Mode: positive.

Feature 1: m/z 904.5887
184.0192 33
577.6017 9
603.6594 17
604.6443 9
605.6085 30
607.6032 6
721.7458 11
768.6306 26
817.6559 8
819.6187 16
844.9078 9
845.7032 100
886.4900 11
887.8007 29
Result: Best ion formula, uncertain: C47H87NO13P+. Some main peaks are unassigned, so the spectrum may be mixed. Eluted at 62.5 min.

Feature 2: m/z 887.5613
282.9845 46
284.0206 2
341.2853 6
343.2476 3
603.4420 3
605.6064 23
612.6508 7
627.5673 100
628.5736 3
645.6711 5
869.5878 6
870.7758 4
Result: C45H85NaO13P+; most likely C45H85O13P as [M+Na]+. No structure assigned. Likely class: Glycerophospholipids. A better scan would help confirm this. (p = 0.86). Eluted at 62.6 min.

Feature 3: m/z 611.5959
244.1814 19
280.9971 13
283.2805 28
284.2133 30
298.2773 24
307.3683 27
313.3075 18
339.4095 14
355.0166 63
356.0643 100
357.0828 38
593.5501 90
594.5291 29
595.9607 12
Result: Best ion formula, uncertain: C39H79O4+. A better scan would help confirm this. Some main peaks are unassigned, so the spectrum may be mixed. Eluted at 62.6 min.

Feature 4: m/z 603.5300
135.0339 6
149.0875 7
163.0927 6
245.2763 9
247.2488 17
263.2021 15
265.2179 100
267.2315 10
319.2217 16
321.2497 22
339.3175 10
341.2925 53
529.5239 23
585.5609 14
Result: Best ion formula, uncertain: C39H71O4+. A better scan would help confirm this. Eluted at 62.7 min.

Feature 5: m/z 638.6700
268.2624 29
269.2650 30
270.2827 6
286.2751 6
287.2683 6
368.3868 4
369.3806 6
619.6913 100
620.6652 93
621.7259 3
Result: Likely inorganic or metal-containing ion. A better scan would help confirm this. (p = 0.74). Eluted at 62.9 min.

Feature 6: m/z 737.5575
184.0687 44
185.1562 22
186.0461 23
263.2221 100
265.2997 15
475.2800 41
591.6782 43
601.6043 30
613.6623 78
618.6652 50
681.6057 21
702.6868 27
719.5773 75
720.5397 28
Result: Best ion formula, uncertain: C42H78N2O6P+. A better scan would help confirm this. Eluted at 62.9 min.

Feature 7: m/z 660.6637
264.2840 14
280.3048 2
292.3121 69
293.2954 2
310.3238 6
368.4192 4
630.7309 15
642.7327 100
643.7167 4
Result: Ion formula C44H86NO2+; adduct and structure open. A better scan would help confirm this. Some main peaks are unassigned, so the spectrum may be mixed. Eluted at 62.9 min.

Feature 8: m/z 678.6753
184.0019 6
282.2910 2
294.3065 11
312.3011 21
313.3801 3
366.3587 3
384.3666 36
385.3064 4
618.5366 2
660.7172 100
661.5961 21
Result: Best ion formula, uncertain: C44H88NO3+. A better scan would help confirm this. Eluted at 63.0 min.

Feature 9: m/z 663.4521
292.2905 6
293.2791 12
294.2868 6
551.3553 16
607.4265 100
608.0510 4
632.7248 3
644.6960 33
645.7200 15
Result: [M+H]+ of C42H63O4P; probably Tris(2,4-di-tert-butylphenyl)phosphate, CC(C)(C)c1ccc(OP(=O)(Oc2ccc(C(C)(C)C)cc2C(C)(C)C)Oc2ccc(C(C)(C)C)cc2C(C)(C)C)c(C(C)(C)C)c1 or a near isomer. A better scan would help confirm this. (p = 0.72). Eluted at 63.1 min.
Peak formulas, by exact mass: 607.4265 C39H60O3P+
Possible structures for C42H63O4P [M+H]+ (probability): Tris(2,4-di-tert-butylphenyl)phosphate, CC(C)(C)c1ccc(OP(=O)(Oc2ccc(C(C)(C)C)cc2C(C)(C)C)Oc2ccc(C(C)(C)C)cc2C(C)(C)C)c(C(C)(C)C)c1 (0.34); tris(3,5-ditert-butylphenyl) phosphate, CC(C)(C)c1cc(OP(=O)(Oc2cc(C(C)(C)C)cc(C(C)(C)C)c2)Oc2cc(C(C)(C)C)cc(C(C)(C)C)c2)cc(C(C)(C)C)c1 (0.06); tris(2,5-ditert-butylphenyl) phosphate, CC(C)(C)c1ccc(C(C)(C)C)c(OP(=O)(Oc2cc(C(C)(C)C)ccc2C(C)(C)C)Oc2cc(C(C)(C)C)ccc2C(C)(C)C)c1 (0.03); not listed (0.57)

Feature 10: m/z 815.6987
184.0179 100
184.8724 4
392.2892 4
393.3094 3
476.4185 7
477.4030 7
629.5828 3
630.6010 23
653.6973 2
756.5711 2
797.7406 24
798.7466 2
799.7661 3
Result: Best ion formula, uncertain: C47H96N2O6P+. Eluted at 63.2 min.

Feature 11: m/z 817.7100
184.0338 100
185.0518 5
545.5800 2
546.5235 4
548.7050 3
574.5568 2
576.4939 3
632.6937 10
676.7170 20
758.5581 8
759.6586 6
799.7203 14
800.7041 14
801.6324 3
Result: Ion formula C47H98N2O6P+; adduct and structure open. A better scan would help confirm this. Some main peaks are unassigned, so the spectrum may be mixed. Eluted at 63.3 min.

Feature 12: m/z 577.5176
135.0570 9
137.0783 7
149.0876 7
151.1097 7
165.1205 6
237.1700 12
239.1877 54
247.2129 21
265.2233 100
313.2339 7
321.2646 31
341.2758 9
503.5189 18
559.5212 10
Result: Best ion formula, uncertain: C37H69O4+. A better scan would help confirm this. Some main peaks are unassigned, so the spectrum may be mixed. Eluted at 63.5 min.

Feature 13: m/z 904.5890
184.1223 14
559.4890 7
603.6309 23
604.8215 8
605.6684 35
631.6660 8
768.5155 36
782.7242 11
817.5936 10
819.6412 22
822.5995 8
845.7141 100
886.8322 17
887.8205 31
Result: Best ion formula, uncertain: C47H87NO13P+. Some main peaks are unassigned, so the spectrum may be mixed. Eluted at 63.6 min.

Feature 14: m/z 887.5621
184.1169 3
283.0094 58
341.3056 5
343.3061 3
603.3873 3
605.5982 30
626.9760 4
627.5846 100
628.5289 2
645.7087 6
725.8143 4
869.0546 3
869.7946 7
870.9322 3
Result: C45H85NaO13P+; most likely C45H85O13P as [M+Na]+. No structure assigned. Likely class: Glycerophospholipids. A better scan would help confirm this. (p = 0.93). Eluted at 63.7 min.
Peak formulas, by exact mass: 341.3056 C21H41O3+; 283.0094 C11H7O9+

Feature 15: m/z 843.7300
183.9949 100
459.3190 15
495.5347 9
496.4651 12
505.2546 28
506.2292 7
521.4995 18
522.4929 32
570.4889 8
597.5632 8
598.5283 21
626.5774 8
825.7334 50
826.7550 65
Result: Best ion formula, uncertain: C49H100N2O6P+. A better scan would help confirm this. Eluted at 64.0 min.

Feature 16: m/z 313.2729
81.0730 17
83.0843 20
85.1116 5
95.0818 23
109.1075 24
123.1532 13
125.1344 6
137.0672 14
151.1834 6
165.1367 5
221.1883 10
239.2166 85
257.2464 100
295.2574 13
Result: C19H37O3+; most likely C19H36O3 as [M+H]+. No structure assigned. Some main peaks are unassigned, so the spectrum may be mixed. Eluted at 64.1 min.

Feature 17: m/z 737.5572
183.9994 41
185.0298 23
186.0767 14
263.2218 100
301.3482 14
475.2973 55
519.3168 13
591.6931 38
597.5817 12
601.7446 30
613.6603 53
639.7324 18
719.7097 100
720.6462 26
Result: Best ion formula, uncertain: C42H78N2O6P+. A better scan would help confirm this. Eluted at 64.2 min.

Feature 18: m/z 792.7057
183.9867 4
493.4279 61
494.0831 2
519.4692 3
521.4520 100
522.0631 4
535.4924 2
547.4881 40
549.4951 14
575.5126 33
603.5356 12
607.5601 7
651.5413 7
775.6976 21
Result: Ion formula C49H94NO6+; adduct and structure open. A better scan would help confirm this. Eluted at 64.3 min.

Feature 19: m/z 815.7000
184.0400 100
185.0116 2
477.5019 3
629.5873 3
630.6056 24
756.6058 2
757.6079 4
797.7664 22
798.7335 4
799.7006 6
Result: Best ion formula, uncertain: C47H96N2O6P+. A better scan would help confirm this. Eluted at 64.3 min.

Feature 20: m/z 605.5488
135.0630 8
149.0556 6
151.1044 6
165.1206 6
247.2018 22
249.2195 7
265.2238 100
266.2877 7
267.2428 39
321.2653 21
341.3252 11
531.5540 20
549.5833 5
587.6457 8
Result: Ion formula C39H73O4+; adduct and structure open. A better scan would help confirm this. Some main peaks are unassigned, so the spectrum may be mixed. Eluted at 64.4 min.

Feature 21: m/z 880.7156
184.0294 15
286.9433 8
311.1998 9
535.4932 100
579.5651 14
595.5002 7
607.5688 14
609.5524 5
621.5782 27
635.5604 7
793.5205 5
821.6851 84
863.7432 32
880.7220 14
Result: Likely the lipid PC O-44:4 (C52H98NO7P, [M+H]+). A better scan would help confirm this. (p = 0.71). Eluted at 64.5 min.
Peak formulas, by exact mass: 880.7220 C52H99NO7P+ precursor; 621.5782 C40H77O4+; 607.5688 C42H73NO+•; 311.1998 C21H27O2+

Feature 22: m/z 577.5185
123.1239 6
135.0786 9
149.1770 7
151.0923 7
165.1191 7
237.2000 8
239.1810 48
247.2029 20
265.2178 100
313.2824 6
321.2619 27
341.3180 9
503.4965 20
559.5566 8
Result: Ion formula C37H69O4+; adduct and structure open. A better scan would help confirm this. Eluted at 64.5 min.

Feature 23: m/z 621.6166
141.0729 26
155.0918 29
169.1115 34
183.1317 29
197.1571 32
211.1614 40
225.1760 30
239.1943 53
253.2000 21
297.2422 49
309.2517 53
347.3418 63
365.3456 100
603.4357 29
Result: Best ion formula, uncertain: C41H81O3+. A better scan would help confirm this. Some main peaks are unassigned, so the spectrum may be mixed. Eluted at 64.6 min.

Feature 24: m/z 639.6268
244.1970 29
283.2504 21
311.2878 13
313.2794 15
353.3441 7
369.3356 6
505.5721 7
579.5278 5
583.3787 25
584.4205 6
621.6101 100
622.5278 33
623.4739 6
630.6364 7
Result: Best ion formula, uncertain: C41H83O4+. Eluted at 64.7 min.

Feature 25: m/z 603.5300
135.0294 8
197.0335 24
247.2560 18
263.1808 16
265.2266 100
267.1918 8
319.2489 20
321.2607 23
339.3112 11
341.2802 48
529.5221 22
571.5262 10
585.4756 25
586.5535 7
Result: Ion formula C39H71O4+; adduct and structure open. A better scan would help confirm this. Some main peaks are unassigned, so the spectrum may be mixed. Eluted at 64.8 min.

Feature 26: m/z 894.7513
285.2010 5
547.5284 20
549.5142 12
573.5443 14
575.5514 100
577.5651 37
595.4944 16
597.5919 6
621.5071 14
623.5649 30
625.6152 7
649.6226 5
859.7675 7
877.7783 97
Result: Best ion formula, uncertain: C57H100NO6+. Likely class: Glycerolipids. (p = 0.80). Eluted at 64.8 min.
Peak formulas, by exact mass: 623.5649 C42H73NO2+•; 621.5071 C38H69O6+; 595.4944 C36H67O6+; 575.5514 C42H71+; 573.5443 C35H73O5+

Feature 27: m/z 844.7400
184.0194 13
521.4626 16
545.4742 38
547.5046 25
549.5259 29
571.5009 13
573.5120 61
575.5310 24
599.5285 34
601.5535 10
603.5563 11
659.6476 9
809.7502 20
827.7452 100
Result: Ion formula C53H98NO6+; adduct and structure open. A better scan would help confirm this. Eluted at 65.0 min.

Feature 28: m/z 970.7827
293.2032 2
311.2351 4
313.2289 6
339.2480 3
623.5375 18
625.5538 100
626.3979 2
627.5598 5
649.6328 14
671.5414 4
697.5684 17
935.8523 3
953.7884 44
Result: Best ion formula, uncertain: C63H104NO6+. Eluted at 65.1 min.
Peak formulas, by exact mass: 671.5414 C46H71O3+; 625.5538 C42H73O3+; 623.5375 C42H71O3+

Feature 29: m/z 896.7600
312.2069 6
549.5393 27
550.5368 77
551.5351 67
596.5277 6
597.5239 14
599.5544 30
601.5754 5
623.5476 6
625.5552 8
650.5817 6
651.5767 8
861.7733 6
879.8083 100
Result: Best ion formula, uncertain: C57H100NO6+. What was isolated is the M+2 isotope of that ion. Eluted at 65.2 min.

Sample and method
Organism or sample type: Homo sapiens
Instrument: LTQ Orbitrap Velos
Preparation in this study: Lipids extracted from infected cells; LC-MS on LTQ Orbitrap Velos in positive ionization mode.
Strain: 2B4
Method: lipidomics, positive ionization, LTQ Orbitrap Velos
Material: cells
Dose: MOI 5
Treatment: icSARS-CoV delta ORF6 mutant infection
Time: 48 h post-infection
Project: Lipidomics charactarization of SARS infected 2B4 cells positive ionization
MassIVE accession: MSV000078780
